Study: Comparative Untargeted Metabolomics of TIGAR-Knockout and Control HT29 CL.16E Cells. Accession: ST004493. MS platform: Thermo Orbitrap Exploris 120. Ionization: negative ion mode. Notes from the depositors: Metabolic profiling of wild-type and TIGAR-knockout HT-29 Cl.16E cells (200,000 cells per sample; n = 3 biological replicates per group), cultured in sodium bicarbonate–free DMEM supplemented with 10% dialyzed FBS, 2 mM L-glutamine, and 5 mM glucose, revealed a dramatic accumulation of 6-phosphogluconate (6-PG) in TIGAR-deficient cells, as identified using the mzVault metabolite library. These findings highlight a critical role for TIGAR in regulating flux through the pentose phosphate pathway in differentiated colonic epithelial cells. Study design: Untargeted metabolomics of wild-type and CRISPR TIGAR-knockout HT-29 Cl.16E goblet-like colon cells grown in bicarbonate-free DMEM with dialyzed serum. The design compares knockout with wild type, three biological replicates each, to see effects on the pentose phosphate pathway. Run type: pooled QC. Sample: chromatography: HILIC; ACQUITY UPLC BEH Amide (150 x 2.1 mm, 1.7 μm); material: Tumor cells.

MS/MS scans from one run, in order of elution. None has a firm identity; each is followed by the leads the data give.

dict(spectrum_id="F1", collision_energy=30, retention_time_s=308, prec_mz=563.0690, mz=[224.0675, 306.0767, 272.0890, 143.0462, 202.0788, 128.0353, 304.0611, 180.0777, 254.0779, 282.0382, 258.0553, 160.0072, 203.0862, 96.9695, 563.0679, 78.9591, 210.0880, 179.0464, 300.0486, 158.9252, 341.9800, 197.0566, 175.0186, 149.0359, 153.0670, 105.9970, 177.0335, 262.0123, 176.9365, 74.0245, 362.0056, 113.0358, 288.0647, 169.0620, 86.0249, 225.0713], intensity=[100.0, 57.8, 51.3, 44.5, 38.8, 36.8, 32.7, 29.4, 28.0, 23.0, 22.2, 20.2, 19.1, 17.6, 17.2, 16.1, 16.1, 15.9, 15.7, 13.5, 11.8, 11.5, 11.0, 10.9, 9.7, 9.1, 8.3, 8.2, 7.5, 7.3, 7.1, 7.0, 6.1, 5.7, 4.9, 4.7], annotation=["", "C14H15N2O4P-•", "", "C5H7N2O3-", "", "C5H6NO3-", "C14H13N2O4P-•", "", "", "C8H13NO8P-", "", "", "", "H2O4P-", "precursor", "O3P-", "", "C8H7N2O3-", "C8H15NO9P-", "", "", "C8H9N2O4-", "", "C7H5N2O2-", "C7H9N2O2-", "", "", "C8H9NO7P-", "", "C2H4NO2-", "", "C4H5N2O2-", "C11H15NO6P-", "C7H9N2O3-", "C3H4NO2-", ""])
Interpretation: C16H25N2O16P2-; most likely C16H26N2O16P2 as [M-H]-. No structure assigned. This scan alone may not settle the call. Confidence 0.81. The spectrum may be mixed.

dict(spectrum_id="F2", collision_energy=30, retention_time_s=308, prec_mz=422.0253, z="1-", mz=[200.9358, 202.0788, 78.9590, 203.0861, 282.0383, 176.9358, 300.0486, 362.0063, 158.9255, 422.0260, 96.9696, 260.9569, 218.9467, 80.9652, 201.0725, 200.9116, 343.9926, 264.0270], intensity=[100.0, 61.6, 39.9, 30.1, 28.5, 14.4, 13.2, 8.8, 7.7, 7.6, 7.6, 6.2, 4.9, 4.4, 4.2, 3.8, 3.7, 3.5], annotation=["C2H3O7P2-", "", "O3P-", "", "C8H13NO8P-", "", "C8H15NO9P-", "", "", "precursor", "H2O4P-", "C4H7O9P2-", "C2H5O8P2-", "", "", "", "", ""])
Interpretation: C10H18NO13P2-; most likely C10H19NO13P2 as [M-H]-. No structure assigned. Class: Organooxygen compounds. Confidence 0.83.

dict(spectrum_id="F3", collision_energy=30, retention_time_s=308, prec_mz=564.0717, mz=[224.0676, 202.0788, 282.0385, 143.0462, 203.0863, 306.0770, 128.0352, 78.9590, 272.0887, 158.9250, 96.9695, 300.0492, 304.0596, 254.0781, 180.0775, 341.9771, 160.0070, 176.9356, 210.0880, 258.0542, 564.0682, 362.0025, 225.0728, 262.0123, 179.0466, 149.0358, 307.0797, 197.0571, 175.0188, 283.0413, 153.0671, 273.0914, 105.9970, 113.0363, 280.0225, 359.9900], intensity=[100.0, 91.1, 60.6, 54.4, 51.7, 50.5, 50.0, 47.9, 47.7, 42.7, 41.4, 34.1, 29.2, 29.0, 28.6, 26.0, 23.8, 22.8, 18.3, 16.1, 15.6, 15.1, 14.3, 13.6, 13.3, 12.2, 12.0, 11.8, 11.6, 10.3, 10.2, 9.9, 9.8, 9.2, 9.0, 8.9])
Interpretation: Tentative composition C16H25N2O16P2-. The selected precursor is its M+1 isotope peak. Confidence 0.69. The spectrum may be mixed.

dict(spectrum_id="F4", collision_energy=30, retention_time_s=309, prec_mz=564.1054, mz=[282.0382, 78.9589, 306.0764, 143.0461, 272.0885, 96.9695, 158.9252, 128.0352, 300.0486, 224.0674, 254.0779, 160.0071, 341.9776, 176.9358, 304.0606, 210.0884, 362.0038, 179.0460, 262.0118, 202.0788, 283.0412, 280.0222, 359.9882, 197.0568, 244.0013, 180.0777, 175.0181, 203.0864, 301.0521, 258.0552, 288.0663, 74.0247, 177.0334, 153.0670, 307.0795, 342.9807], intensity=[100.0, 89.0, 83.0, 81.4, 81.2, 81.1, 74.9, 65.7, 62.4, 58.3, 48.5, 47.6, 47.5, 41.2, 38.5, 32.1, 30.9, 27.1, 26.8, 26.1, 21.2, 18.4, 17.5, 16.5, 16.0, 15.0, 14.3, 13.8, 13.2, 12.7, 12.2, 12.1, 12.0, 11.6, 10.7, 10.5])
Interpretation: No confident match or formula.

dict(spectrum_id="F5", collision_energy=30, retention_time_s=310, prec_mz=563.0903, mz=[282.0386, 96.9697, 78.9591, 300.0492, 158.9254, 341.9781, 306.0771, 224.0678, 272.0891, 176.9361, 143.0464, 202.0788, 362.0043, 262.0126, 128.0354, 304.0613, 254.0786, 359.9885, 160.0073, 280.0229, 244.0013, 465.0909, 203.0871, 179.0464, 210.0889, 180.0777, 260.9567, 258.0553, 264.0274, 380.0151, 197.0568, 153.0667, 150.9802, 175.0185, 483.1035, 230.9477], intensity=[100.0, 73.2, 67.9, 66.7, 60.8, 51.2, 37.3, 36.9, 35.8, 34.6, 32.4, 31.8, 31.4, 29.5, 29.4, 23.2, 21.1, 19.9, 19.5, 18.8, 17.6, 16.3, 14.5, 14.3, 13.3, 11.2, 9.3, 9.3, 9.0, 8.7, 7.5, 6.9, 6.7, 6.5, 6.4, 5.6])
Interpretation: Unassigned.

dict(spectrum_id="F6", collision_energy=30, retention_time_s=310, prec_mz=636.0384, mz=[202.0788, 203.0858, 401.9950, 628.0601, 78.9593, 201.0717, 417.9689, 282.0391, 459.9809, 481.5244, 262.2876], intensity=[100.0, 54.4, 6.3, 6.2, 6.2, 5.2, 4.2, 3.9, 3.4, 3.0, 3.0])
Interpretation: Formula candidates: C25H19NO17P- (80% of fragment height).

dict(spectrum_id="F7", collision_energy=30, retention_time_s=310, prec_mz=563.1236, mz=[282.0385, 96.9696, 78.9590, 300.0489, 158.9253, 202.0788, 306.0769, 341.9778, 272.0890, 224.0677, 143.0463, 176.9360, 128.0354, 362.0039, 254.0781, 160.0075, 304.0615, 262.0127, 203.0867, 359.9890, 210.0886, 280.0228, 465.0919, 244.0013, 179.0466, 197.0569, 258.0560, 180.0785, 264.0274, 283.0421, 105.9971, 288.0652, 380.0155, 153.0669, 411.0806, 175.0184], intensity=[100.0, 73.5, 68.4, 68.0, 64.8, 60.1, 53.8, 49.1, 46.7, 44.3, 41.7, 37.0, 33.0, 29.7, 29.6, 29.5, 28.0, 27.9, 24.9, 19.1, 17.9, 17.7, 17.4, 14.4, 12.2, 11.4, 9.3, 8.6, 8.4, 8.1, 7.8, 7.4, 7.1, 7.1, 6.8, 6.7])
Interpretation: Unknown. The spectrum may be mixed.

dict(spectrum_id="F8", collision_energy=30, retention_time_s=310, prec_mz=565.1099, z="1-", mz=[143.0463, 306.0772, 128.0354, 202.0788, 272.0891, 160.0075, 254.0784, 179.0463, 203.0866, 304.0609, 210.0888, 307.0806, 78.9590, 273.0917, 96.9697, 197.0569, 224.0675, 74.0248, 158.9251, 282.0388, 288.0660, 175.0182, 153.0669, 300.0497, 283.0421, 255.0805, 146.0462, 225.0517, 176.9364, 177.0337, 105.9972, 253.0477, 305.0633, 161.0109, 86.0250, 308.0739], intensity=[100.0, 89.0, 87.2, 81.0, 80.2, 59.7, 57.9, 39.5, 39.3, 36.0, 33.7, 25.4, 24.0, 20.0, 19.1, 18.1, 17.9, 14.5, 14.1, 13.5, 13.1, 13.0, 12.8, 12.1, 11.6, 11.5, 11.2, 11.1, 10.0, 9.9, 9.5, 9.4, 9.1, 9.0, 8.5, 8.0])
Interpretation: Formula candidates: C19H27N4O12P2- (97% of fragment height).

dict(spectrum_id="F9", collision_energy=30, retention_time_s=311, prec_mz=605.0805, mz=[384.9838, 272.9570, 202.0788, 282.0381, 402.9938, 78.9590, 362.0042, 203.0863, 158.9255, 323.0280, 96.9695, 176.9361, 300.0485, 305.0155, 260.9567, 111.0203, 264.0281, 526.1089, 201.0705, 343.9942, 385.0478, 282.0750, 508.0950, 174.9804], intensity=[100.0, 55.6, 55.2, 49.0, 36.7, 29.7, 29.4, 28.8, 25.8, 22.2, 13.6, 12.1, 10.4, 10.4, 9.8, 9.6, 5.2, 4.5, 3.9, 3.8, 3.6, 3.4, 3.2, 3.1], annotation=["C9H11N2O11P2-", "C5H7O9P2-", "", "C8H13NO8P-", "", "O3P-", "C8H14NO11P2-", "", "", "C9H12N2O9P-", "H2O4P-", "", "C8H15NO9P-", "", "C4H7O9P2-", "C4H3N2O2-", "C8H11NO7P-", "", "", "", "", "", "", ""])
Interpretation: Tentative composition C18H27N2O17P2-. Confidence 0.53.

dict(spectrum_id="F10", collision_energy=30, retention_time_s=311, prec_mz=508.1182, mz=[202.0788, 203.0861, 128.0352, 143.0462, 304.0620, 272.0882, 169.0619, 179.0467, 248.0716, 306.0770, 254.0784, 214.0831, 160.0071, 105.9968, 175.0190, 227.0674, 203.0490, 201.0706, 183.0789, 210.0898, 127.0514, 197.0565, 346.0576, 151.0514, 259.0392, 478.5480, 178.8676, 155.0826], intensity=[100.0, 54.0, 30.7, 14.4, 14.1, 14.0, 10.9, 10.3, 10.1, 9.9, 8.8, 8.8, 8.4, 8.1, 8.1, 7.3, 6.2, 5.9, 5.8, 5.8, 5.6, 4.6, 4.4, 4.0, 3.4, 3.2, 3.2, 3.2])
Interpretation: Formula candidates: C25H22N3O7S- (97% of fragment height).

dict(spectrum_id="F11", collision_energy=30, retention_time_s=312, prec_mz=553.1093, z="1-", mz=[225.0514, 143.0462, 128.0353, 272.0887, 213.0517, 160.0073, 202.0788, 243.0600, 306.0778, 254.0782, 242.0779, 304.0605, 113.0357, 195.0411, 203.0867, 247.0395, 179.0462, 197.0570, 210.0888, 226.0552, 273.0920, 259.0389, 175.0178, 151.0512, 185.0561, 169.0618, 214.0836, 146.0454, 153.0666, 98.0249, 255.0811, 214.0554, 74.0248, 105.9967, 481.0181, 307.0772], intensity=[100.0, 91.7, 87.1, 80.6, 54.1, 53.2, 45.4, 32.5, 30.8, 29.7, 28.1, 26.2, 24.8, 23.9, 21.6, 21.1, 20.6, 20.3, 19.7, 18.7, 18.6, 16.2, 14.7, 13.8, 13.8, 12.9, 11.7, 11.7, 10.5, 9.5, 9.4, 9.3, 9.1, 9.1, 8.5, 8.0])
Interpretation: Not annotated.

dict(spectrum_id="F12", collision_energy=30, retention_time_s=312, prec_mz=586.0597, mz=[202.0788, 328.0590, 326.0428, 203.0860, 424.0066, 294.0714, 236.0656, 442.0170, 344.0396, 158.9255, 78.9591, 302.9666, 327.0414, 329.0620, 586.0670, 276.0607, 272.9582, 150.0426, 253.0267, 204.9914, 250.0817, 248.0656, 167.0439, 96.9696, 295.0745, 219.0383, 425.0102, 207.0390, 237.0692, 326.0918, 246.0498, 238.0803, 201.0717, 408.7944, 151.1430], intensity=[100.0, 92.5, 82.1, 45.8, 45.4, 35.3, 33.2, 26.5, 24.7, 24.3, 17.0, 14.0, 13.0, 12.2, 11.1, 10.9, 10.4, 10.2, 8.8, 8.0, 7.7, 6.7, 6.3, 6.2, 5.9, 4.9, 4.4, 4.2, 4.1, 4.1, 3.8, 3.7, 3.6, 3.5, 3.2], annotation=["", "", "", "", "C10H12N5O10P2-", "", "C3H15N3O7P-", "", "", "", "O3P-", "", "", "", "", "C5H15N3O8P-", "", "C5H4N5O-", "", "", "", "C4H15N3O7P-", "", "H2O4P-", "", "C3H12N2O7P-", "", "C2H12N2O7P-", "", "", "", "", "", "", ""])
Interpretation: C16H22N5O15P2-; most likely C16H23N5O15P2 as [M-H]-. No structure assigned. Confidence 0.74.
Structure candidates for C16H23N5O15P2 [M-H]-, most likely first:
- 0.39 GDP-4-keto-6-deoxymannose, CC1OC(OP(=O)(O)OP(=O)(O)OCC2OC(n3cnc4c(=O)[nH]c(N)nc43)C(O)C2O)C(O)C(O)C1=O
- 0.61 none of these

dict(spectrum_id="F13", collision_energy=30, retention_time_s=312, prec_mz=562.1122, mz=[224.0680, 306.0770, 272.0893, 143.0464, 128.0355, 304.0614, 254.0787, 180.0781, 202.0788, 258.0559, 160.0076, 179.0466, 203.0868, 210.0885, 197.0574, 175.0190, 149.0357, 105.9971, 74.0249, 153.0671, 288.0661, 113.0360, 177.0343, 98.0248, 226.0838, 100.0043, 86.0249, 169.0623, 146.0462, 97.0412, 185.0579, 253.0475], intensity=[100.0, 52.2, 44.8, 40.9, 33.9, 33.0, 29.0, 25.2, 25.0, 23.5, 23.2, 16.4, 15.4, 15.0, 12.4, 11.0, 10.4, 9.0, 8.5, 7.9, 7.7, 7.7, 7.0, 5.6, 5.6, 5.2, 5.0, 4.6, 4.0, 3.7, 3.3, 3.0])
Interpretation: No annotation. The spectrum may be mixed.

dict(spectrum_id="F14", collision_energy=30, retention_time_s=313, prec_mz=564.1298, z="1-", mz=[224.0677, 143.0462, 306.0769, 272.0887, 128.0354, 254.0783, 160.0073, 304.0609, 210.0885, 179.0462, 202.0788, 180.0777, 258.0561, 197.0567, 225.0734, 175.0178, 203.0861, 74.0247, 153.0671, 307.0799, 105.9968, 177.0341, 273.0914, 149.0354, 288.0657, 255.0816, 113.0357, 146.0461, 185.0567, 305.0656, 86.0248, 226.0843, 98.0248, 144.0502, 169.0616, 100.0038], intensity=[100.0, 94.2, 90.3, 87.5, 79.8, 57.3, 51.4, 46.0, 35.8, 35.5, 31.9, 30.1, 20.7, 19.4, 18.9, 17.8, 16.0, 15.9, 15.4, 15.2, 14.6, 14.1, 13.9, 11.9, 11.0, 9.1, 8.8, 8.6, 8.6, 8.3, 8.3, 6.7, 6.6, 6.3, 6.2, 5.8], annotation=["C9H10N3O4-", "C5H7N2O3-", "", "C10H14N3O6-", "C5H6NO3-", "C10H12N3O5-", "C5H6NO3S-", "", "C9H12N3O3-", "C8H7N2O3-", "", "C8H10N3O2-", "", "C8H9N2O4-", "", "C5H7N2O3S-", "", "C2H4NO2-", "C7H9N2O2-", "", "C2H4NO2S-", "", "", "C7H5N2O2-", "", "", "C4H5N2O2-", "C5H8NO4-", "C7H9N2O4-", "", "C3H4NO2-", "", "C4H4NO2-", "", "C7H9N2O3-", "C3H2NO3-"])
Interpretation: Tentative composition C24H26N3O11S-. Confidence 0.51. The spectrum may be mixed.

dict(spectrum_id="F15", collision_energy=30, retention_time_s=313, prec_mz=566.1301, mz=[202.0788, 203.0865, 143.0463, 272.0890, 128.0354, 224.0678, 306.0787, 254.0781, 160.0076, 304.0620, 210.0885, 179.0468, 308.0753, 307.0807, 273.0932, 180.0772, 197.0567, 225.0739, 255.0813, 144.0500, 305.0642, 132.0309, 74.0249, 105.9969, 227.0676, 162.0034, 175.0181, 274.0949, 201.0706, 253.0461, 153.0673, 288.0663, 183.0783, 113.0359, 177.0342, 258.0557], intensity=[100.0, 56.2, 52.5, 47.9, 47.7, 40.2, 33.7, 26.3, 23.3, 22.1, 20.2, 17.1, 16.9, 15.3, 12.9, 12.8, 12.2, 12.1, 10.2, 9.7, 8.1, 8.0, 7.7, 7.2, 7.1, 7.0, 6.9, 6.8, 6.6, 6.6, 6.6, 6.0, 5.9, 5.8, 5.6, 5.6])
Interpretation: No confident match or formula.

dict(spectrum_id="F16", collision_energy=30, retention_time_s=314, prec_mz=586.1100, mz=[424.0062, 202.0788, 442.0169, 326.0431, 328.0583, 203.0865, 344.0402, 158.9254, 78.9592, 294.0707, 236.0654, 302.9676, 272.9564, 204.9907, 150.0420, 329.0605, 327.0459, 96.9700, 425.0098, 362.0492, 246.0505, 295.0733, 442.0906, 201.0721, 284.9572, 253.0271, 424.0793, 443.0188, 237.0685, 248.0654, 219.0395, 167.0446, 207.0399, 345.0397, 280.0370, 529.5665], intensity=[100.0, 94.8, 63.1, 63.1, 54.0, 49.2, 44.6, 42.8, 34.2, 26.9, 26.2, 23.6, 22.1, 21.2, 16.6, 12.6, 12.0, 11.0, 9.0, 7.2, 6.5, 5.9, 5.1, 4.9, 4.8, 4.8, 4.7, 4.2, 3.6, 3.6, 3.5, 3.4, 3.4, 3.4, 3.1, 3.1], annotation=["", "", "", "", "", "", "", "", "O3P-", "", "C6H14N5OS2-", "", "C8H6N2O3PS2-", "", "", "", "", "H2O4P-", "", "", "", "", "", "", "C9H6N2O3PS2-", "", "", "", "", "", "", "", "", "", "", ""])
Interpretation: Tentative composition C24H25N7O5PS2-. Confidence 0.53. The spectrum may be mixed.
